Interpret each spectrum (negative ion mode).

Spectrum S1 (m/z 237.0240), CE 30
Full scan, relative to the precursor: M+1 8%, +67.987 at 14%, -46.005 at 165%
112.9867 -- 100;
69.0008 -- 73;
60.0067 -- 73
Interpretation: Best ion formula, uncertain: C7H9O9-. This ion alone may not settle the call. Some main peaks are unassigned, so the spectrum may be mixed. RT 275 s.

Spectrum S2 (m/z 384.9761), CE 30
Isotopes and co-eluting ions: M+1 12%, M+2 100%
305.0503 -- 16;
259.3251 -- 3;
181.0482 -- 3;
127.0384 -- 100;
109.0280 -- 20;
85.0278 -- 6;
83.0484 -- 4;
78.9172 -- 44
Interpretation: Tentative formulas, best first: C11H14BrO10-, score 0.19. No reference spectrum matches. RT 274 s.

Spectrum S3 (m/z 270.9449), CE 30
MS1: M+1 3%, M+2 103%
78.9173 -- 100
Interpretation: Reads as inorganic or metal-containing ion. Estimated probability 0.65. RT 285 s.

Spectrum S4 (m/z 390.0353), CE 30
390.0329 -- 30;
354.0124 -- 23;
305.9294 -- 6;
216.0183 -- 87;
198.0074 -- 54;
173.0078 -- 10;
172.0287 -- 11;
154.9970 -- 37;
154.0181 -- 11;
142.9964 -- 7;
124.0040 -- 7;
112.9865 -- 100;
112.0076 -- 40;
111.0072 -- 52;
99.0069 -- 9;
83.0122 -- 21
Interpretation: Precursor loses 2 H2O to 354.0124. Low-mass fragments fit 142.9964 C5H3O5-. Tentative formulas, best first: C18H13ClNO7-, score 0.20; C17H13NO8P-, score 0.12. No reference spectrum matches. RT 301 s.

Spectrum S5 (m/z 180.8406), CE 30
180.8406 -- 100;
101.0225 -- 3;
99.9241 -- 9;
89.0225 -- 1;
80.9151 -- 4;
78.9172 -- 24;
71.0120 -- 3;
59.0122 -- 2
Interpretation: Formula: undetermined. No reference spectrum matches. RT 273 s.

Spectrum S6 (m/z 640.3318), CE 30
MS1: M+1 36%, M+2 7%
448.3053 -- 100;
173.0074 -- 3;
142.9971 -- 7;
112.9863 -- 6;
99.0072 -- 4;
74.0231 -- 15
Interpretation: Tentative formulas, best first: C32H50NO12-, score 0.51. Top candidate: [M-H]- of C32H51NO12. If C32H50NO12-: peaks explained: 448.3053 C26H42NO5-, 142.9971 C5H3O5-, 112.9863 C4HO4-, 74.0231 C2H4NO2-. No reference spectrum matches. RT 287 s.

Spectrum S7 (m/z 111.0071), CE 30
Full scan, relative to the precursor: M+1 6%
111.0073 -- 23 = C5H3O3- precursor;
96.3172 -- 5;
83.0123 -- 100 = C4H3O2-;
55.3215 -- 5;
55.0173 -- 37 = C3H3O-
Interpretation: Ion C5H3O3-, likely [M-H]- of C5H4O3; structure open. This scan alone may not settle the call. Estimated probability 0.92. RT 273 s.
Ranked candidates for C5H4O3 [M-H]-: 3-hydroxy-2H-pyran-2-one, O=c1occcc1O: 0.12 | 2-hydroxyfuran-3-carbaldehyde, O=Cc1ccoc1O: 0.05 | 5-hydroxyfuran-2-carbaldehyde, O=Cc1ccc(O)o1: 0.05 | 3-hydroxyfuran-2-carbaldehyde, O=Cc1occc1O: 0.04 | 5-hydroxycyclopent-3-ene-1,2-dione, O=C1C=CC(O)C1=O (in silico): 0.03 | other: 0.71

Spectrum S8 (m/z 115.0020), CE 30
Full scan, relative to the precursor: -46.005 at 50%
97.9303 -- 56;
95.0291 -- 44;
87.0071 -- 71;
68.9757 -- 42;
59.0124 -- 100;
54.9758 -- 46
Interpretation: Best ion formula, uncertain: C4H3O4-. This ion alone may not settle the call. RT 301 s.

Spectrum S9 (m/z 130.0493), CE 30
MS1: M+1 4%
91.6016 -- 18;
88.0390 -- 100 = C3H6NO2-;
82.4017 -- 13
Interpretation: Ion C5H8NO3-, likely [M-H]- of C5H9NO3; structure open. This scan alone may not settle the call. Estimated probability 0.78. RT 290 s.
Ranked candidates for C5H9NO3 [M-H]-: N-acetylalanine, CC(=O)NC(C)C(=O)O: 0.19 | N-Acetyl-beta-alanine, CC(=O)NCCC(=O)O: 0.05 | 2-[acetyl(methyl)amino]acetic acid, CC(=O)N(C)CC(=O)O: 0.04 | other: 0.72

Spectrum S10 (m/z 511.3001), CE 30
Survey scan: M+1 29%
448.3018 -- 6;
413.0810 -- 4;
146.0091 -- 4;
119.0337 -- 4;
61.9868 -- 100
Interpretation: Tentative formulas, best first: C26H43N2O8-, score 0.18. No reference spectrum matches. RT 292 s.

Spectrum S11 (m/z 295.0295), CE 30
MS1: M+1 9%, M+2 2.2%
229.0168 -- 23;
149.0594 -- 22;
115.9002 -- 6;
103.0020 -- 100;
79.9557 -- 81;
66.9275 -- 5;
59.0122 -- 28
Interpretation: Low-mass fragments fit 103.0020 C3H3O4-, 59.0122 C2H3O2-. Tentative formulas, best first: C10H15O6S2-, score 0.28. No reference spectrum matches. RT 299 s.

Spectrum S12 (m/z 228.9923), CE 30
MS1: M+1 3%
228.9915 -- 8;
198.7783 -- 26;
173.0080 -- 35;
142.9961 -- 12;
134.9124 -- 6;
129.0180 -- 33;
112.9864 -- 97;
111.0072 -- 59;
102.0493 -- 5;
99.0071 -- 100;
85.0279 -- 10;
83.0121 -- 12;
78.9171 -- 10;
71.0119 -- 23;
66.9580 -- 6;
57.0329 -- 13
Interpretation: Best ion formula, uncertain: C6H8ClO7-. The selected precursor is its M+2 isotope peak. Estimated probability 0.62. RT 275 s.

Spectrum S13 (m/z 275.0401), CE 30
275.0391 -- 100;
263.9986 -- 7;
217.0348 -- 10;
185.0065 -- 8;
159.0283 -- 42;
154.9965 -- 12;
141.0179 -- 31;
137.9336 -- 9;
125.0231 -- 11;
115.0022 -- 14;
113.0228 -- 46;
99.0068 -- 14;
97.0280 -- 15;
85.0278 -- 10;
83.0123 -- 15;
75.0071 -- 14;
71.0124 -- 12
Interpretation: Precursor loses C6H8O6 to 99.0068. Tentative formulas, best first: C10H11O9-, score 0.79; C11H15O4S2-, score 0.10. Top candidate: [M-H]- of C10H12O9. If C10H11O9-: main product ions: 217.0348 C8H9O7-, 185.0065 C7H5O6-, 159.0283 C6H7O5-, 141.0179 C6H5O4-, 125.0231 C6H5O3-, 115.0022 C4H3O4-, 113.0228 C5H5O3-, 99.0068 C4H3O3-, 97.0280 C5H5O2-, 85.0278 C4H5O2-, 83.0123 C4H3O2-, 75.0071 C2H3O3-, 71.0124 C3H3O2-. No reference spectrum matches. RT 301 s.

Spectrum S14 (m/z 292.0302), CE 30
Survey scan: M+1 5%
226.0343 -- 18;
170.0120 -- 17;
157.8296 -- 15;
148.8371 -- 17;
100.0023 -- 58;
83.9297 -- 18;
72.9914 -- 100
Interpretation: Low-mass fragments fit 100.0023 C3H2NO3-, 72.9914 C2HO3-. Formula: undetermined. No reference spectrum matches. RT 285 s.

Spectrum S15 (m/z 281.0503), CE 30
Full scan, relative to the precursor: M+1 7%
173.0078 -- 23 = C6H5O6-;
142.9972 -- 36 = C5H3O5-;
129.0175 -- 32 = C5H5O4-;
112.9864 -- 100 = C4HO4-;
111.0067 -- 44 = C5H3O3-;
99.0071 -- 70 = C4H3O3-;
89.0227 -- 48 = C3H5O3-;
85.0275 -- 7 = C4H5O2-;
83.0119 -- 8 = C4H3O2-;
82.9217 -- 7;
71.0121 -- 15 = C3H3O2-;
68.9918 -- 6;
57.0329 -- 12 = C3H5O-
Interpretation: Best ion formula, uncertain: C9H13O10-. Estimated probability 0.69. RT 281 s.
Ranked candidates for C9H14O10 [M-H]-: 2,3,5-trihydroxy-4-(2-hydroxypropanoyloxy)hexanedioic acid, CC(O)C(=O)OC(C(O)C(=O)O)C(O)C(O)C(=O)O: 0.06 | O=C(O)CC(O)(CC(=O)OC(O)C(O)CO)C(=O)O: 0.04 | O=C(O)C(C(=O)O)C1(O)OC(CO)C(O)C(O)C1O (in silico): 0.03 | other: 0.87

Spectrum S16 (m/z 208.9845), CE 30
173.0073 -- 21 = C6H5O6-;
142.9969 -- 100 = C5H3O5- (*C(O)C1OC(=O)C(=O)C1=O);
112.9864 -- 21 = C4HO4- (*C1OC(=O)C(=O)C1=O);
99.0073 -- 12 = C4H3O3-;
59.0123 -- 4;
57.0329 -- 3
Interpretation: Likely Dehydroascorbic acid, O=C1OC(C(O)CO)C(=O)C1=O (C6H6O6, [M+Cl]-). Estimated probability 0.80. RT 279 s.
Ranked candidates for C6H6O6 [M+Cl]-: Dehydroascorbic acid, O=C1OC(C(O)CO)C(=O)C1=O: 0.80 | other: 0.20

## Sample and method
Source: Homo sapiens
Acquired on: Thermo Q Exactive Plus Orbitrap
Preparation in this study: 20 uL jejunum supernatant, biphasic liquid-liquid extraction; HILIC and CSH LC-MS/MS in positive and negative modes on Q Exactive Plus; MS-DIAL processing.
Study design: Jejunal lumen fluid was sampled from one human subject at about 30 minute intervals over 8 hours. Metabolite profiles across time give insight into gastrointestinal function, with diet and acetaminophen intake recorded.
Sample metadata: method: HILIC, negative mode; material: jejunum lumen supernatant; time: time point 7; factor: Time point 7
Data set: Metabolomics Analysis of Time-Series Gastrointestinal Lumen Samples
